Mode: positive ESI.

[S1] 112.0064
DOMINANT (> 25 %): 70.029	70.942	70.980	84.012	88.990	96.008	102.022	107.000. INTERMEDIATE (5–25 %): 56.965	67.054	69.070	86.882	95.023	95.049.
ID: Likely calcium adduct ion: CaC3H6NO+. tR 19 s. Energy setting: 40.

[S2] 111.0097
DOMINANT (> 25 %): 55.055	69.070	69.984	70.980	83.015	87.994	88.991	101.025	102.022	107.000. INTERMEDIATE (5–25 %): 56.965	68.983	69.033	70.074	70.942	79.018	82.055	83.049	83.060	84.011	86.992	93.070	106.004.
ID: Mass differences fit CO to 83.015. Formula: undetermined. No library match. The spectrum may be mixed. tR 20 s. Energy setting: 40.

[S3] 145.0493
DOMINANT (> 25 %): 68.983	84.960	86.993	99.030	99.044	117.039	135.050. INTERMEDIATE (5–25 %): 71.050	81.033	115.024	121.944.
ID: Ion formula C6H9O4+; adduct and structure open. Much of the strong signal is not assigned to this ion. The spectrum may be mixed. tR 19 s. Energy setting: 40.

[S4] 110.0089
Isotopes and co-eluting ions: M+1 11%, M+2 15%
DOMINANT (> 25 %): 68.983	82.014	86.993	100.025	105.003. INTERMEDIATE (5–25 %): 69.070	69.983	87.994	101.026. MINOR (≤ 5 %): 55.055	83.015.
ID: Likely magnesium adduct ion: MgC3H4NO2+. tR 19 s. Energy setting: 40.

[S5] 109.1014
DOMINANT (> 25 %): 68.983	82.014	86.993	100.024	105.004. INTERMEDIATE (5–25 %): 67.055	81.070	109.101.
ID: Best ion formula, uncertain: C8H13+. Possibly formed in the source. Much of the strong signal is not assigned to this ion. tR 18 s. Energy setting: 40.

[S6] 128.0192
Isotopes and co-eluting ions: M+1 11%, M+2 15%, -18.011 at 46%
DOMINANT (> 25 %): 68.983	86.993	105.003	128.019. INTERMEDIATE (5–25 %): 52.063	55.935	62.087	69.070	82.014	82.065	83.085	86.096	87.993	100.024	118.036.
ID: Likely magnesium adduct ion: MgC3H6NO3+. tR 19 s. Energy setting: 40.

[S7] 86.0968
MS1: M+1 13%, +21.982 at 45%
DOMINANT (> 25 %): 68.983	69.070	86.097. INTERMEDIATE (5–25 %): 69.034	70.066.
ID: Likely formula C5H11N ([M+H]+, ion C5H12N+). tR 18 s. Energy setting: 40.

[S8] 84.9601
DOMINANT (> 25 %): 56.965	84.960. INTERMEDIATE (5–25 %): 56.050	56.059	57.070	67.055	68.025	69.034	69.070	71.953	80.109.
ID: Likely inorganic or metal-containing ion. A better scan would help confirm this. The spectrum may be mixed. tR 19 s. Energy setting: 40.

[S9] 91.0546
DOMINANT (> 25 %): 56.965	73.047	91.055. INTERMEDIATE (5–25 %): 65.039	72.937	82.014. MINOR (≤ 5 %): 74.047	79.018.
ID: Likely siloxane background ion. The spectrum may be mixed. tR 18 s. Energy setting: 40.

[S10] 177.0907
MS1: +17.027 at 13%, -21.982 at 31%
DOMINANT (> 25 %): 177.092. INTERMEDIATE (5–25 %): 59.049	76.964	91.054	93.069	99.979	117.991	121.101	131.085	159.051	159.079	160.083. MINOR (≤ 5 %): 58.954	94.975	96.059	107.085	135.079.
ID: Ion formula C11H13O2+; adduct and structure open. tR 19 s. Energy setting: 40.

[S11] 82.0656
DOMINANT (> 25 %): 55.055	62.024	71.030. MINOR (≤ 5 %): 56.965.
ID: Mass differences fit HCN to 55.055. By mass alone: 55.055 C4H7+. Formula: undetermined. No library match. The spectrum may be mixed. tR 19 s. Energy setting: 40.

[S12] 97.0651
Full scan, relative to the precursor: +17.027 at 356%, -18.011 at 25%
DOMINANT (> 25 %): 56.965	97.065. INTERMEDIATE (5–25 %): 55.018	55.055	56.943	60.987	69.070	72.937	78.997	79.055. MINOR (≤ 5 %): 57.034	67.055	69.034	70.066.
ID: Best ion formula, uncertain: C6H9O+. tR 18 s. Energy setting: 40.

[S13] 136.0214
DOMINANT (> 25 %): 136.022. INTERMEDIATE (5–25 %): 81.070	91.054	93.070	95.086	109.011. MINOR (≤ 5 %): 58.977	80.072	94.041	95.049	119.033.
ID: Best ion formula, uncertain: C7H6NS+. The spectrum may be mixed. tR 18 s. Energy setting: 40.

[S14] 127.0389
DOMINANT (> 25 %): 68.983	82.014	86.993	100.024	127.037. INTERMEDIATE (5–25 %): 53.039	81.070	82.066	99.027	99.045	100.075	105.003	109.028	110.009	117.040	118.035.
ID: Likely magnesium adduct ion: MgC8H7+. The spectrum may be mixed. tR 19 s. Energy setting: 40.

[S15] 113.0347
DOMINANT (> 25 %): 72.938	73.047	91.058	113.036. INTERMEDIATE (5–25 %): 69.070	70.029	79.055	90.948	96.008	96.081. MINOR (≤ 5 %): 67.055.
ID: Best ion formula, uncertain: C4H5N2O2+. Much of the strong signal is not assigned to this ion. The spectrum may be mixed. tR 20 s. Energy setting: 40.

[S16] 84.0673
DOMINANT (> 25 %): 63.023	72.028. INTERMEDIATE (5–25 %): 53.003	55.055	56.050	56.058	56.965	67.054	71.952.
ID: By mass alone: 56.050 C3H6N+, 55.055 C4H7+. Formula: undetermined. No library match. The spectrum may be mixed. tR 19 s. Energy setting: 40.

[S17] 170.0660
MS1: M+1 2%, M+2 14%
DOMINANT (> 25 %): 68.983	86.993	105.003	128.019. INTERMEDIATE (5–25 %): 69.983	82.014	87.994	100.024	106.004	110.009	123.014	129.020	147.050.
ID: Likely magnesium adduct ion: MgC6H12NO3+. tR 19 s. Energy setting: 40.

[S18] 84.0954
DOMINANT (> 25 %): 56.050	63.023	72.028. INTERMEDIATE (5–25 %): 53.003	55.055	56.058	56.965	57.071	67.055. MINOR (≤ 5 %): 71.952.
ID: Formula: undetermined. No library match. The spectrum may be mixed. tR 19 s. Energy setting: 40.

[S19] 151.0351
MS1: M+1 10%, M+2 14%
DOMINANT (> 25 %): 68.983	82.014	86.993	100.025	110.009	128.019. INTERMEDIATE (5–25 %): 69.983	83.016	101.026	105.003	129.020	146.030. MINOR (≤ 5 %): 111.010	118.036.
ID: Likely magnesium adduct ion: MgC5H7N2O2+. tR 19 s. Energy setting: 40.

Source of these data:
Species: Homo sapiens
MS platform: Thermo Q Exactive HF-X Orbitrap
Run details: method: positive ion mode; strain: SNU-668 Erastin-resistant; material: gastric cancer cells; genotype: ESRP1 knockdown (shRNA); chromatography: Reversed phase; ACQUITY UPLC HSS T3 (100 x 2.1 mm, 1.8 µm); sample source: siESRP1_2
Dataset: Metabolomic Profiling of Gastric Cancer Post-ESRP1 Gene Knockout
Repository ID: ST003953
